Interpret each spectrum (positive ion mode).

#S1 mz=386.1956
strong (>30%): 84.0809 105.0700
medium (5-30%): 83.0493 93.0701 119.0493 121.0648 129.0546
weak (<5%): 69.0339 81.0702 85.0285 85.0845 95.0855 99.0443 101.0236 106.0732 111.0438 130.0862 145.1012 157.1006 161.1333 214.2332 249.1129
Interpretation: Best ion formula, uncertain: C22H28NO5+. tR 364 s.
Peak formulas, by exact mass: 83.0493 = C5H7O+ | 93.0701 = C7H9+ | 105.0700 = C8H9+ | 119.0493 = C8H7O+ | 121.0648 = C8H9O+ | 129.0546 = C6H9O3+

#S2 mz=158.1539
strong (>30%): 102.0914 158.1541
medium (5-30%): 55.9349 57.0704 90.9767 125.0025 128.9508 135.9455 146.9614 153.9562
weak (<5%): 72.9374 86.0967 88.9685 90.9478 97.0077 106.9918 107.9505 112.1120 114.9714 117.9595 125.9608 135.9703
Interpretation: Likely formula C9H19NO ([M+H]+, ion C9H20NO+). tR 371 s.

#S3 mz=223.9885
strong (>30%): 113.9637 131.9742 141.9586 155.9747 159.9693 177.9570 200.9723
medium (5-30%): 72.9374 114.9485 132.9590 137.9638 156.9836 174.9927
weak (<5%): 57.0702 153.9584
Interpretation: Reads as inorganic or metal-containing ion. tR 363 s.

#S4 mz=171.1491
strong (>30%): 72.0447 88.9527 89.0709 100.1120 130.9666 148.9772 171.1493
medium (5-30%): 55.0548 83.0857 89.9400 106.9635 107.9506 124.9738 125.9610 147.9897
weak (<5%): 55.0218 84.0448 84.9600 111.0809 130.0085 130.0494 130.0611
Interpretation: Likely formula C9H18N2O ([M+H]+, ion C9H19N2O+). Some main peaks are unassigned, so the spectrum may be mixed. tR 366 s.

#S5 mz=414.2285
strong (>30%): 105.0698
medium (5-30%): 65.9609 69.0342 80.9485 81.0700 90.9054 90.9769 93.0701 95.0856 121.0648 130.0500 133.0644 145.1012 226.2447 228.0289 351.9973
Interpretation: Best ion formula, uncertain: C24H32NO5+. This scan alone may not settle the call. tR 366 s.
Peak formulas, by exact mass: 69.0342 = C4H5O+ | 81.0700 = C6H9+ | 93.0701 = C7H9+ | 95.0856 = C7H11+ | 105.0698 = C8H9+ | 121.0648 = C8H9O+ | 130.0500 = C5H8NO3+ | 133.0644 = C9H9O+ | 145.1012 = C11H13+

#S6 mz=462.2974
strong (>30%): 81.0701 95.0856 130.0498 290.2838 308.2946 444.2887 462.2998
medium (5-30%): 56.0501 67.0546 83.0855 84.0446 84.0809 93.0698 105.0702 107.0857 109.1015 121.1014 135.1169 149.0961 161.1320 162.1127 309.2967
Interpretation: Probably LPE O-18:3, C23H44NO6P, as [M+H]+. tR 369 s.
Peak formulas, by exact mass: 56.0501 = C3H6N+ | 67.0546 = C5H7+ | 81.0701 = C6H9+ | 83.0855 = C6H11+ | 84.0446 = C4H6NO+ | 84.0809 = C5H10N+ | 93.0698 = C7H9+ | 95.0856 = C7H11+ | 105.0702 = C8H9+ | 107.0857 = C8H11+ | 109.1015 = C8H13+ | 121.1014 = C9H13+ | 130.0498 = C5H8NO3+ | 135.1169 = C10H15+ | 149.0961 = C10H13O+ | 161.1320 = C12H17+ | 162.1127 = C7H16NO3+ | 290.2838 = C20H36N+ (C3H9O6P lost) | 308.2946 = C20H38NO+ (C3H7O5P lost) | 444.2887 = C23H43NO5P+ (H2O lost) | 462.2998 = C23H45NO6P+ (precursor)

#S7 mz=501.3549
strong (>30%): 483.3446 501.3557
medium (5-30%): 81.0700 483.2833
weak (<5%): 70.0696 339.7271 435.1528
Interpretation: Best ion formula, uncertain: C29H50NaO5+. tR 368 s.
Peak formulas, by exact mass: 81.0700 = C6H9+ | 483.3446 = C29H48NaO4+ (H2O lost) | 501.3557 = C29H50NaO5+ (precursor)
Candidates for C29H50O5 [M+Na]+, with the chance of each: CCC(C(C)C)C(O)C(O)C(C)C1CCC2C3CC(=O)C4(O)CC(O)CCC4(C)C3CCC12C (0.16) | not listed (0.84)

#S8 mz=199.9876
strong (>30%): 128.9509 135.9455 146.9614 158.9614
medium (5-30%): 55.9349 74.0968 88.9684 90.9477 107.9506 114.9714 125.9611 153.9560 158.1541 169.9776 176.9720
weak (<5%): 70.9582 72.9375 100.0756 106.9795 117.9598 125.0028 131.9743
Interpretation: Reads as inorganic or metal-containing ion. tR 367 s.
